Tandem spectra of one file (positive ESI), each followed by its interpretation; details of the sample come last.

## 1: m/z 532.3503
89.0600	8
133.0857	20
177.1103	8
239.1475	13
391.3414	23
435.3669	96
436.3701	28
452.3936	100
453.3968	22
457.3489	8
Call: Best ion formula, uncertain: C24H54NO9S+. RT = 6.8 min.
Fragment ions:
89.0600 C4H9O2+
133.0857 C6H13O3+
391.3414 C22H47O5+
435.3669 C24H51O6+ (H3NO3S lost)

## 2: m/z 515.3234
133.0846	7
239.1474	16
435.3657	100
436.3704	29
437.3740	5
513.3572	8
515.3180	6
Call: Tentatively CCCCCCCCCCCCCCOCCOCCOCCOCCOCCOS(=O)(=O)O or a related isomer (C24H50O9S, [M+H]+). RT = 6.8 min.
Candidates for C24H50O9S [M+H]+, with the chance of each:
CCCCCCCCCCCCCCOCCOCCOCCOCCOCCOS(=O)(=O)O, p=0.62
not listed, p=0.38
Fragment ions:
133.0846 C6H13O3+
435.3657 C24H51O6+ (SO3 lost)
515.3180 C24H51O9S+ (precursor)

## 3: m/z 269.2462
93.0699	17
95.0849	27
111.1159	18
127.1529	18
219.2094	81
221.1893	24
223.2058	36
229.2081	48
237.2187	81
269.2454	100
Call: Composition C17H33O2+; not identified further. RT = 6.8 min

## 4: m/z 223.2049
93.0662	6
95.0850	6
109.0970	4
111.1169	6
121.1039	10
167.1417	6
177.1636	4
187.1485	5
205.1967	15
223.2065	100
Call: Composition C15H27O+; not identified further. May be an in-source fragment. RT = 6.8 min

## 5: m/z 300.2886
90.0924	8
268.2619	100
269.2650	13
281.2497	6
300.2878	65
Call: Likely N-(3-methoxypropyl)tetradecanamide, CCCCCCCCCCCCCC(=O)NCCCOC or a close isomer (C18H37NO2, [M+H]+). RT = 6.9 min.
Candidates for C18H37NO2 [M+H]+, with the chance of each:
N-(3-methoxypropyl)tetradecanamide, CCCCCCCCCCCCCC(=O)NCCCOC, p=0.74
not listed, p=0.26
Fragment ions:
90.0924 C4H12NO+
268.2619 C17H34NO+ (CH4O lost)
300.2878 C18H38NO2+ (precursor)

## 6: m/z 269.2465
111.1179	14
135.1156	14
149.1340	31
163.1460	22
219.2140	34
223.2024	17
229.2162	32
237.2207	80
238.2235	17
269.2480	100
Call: A weak lead: FA 16:1 methyl ester, C17H32O2, [M+H]+. RT = 6.9 min

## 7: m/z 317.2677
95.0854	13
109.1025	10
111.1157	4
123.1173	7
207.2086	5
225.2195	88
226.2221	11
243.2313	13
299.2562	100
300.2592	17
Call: Probably MG 15:0, C18H36O4, as [M+H]+. RT = 6.9 min.
Fragment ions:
95.0854 C7H11+
111.1157 C8H15+
123.1173 C9H15+
225.2195 C15H29O+ (C3H8O3 lost)
243.2313 C15H31O2+ (C3H6O2 lost)
299.2562 C18H35O3+ (H2O lost)

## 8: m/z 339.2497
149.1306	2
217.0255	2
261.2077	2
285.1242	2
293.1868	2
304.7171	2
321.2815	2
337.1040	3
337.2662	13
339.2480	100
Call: Best ion formula, uncertain: C18H36NaO4+. RT = 6.9 min

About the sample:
Organism or sample type: Homo sapiens
Acquired on: maXis
Preparation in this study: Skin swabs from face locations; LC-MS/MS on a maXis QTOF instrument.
Time: day 14, 4 hours after use
Material: facial skin swab
Treatment: Colgate facial cleanser
Title: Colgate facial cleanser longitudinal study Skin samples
Keywords: Facial cleanser, skin, temporal
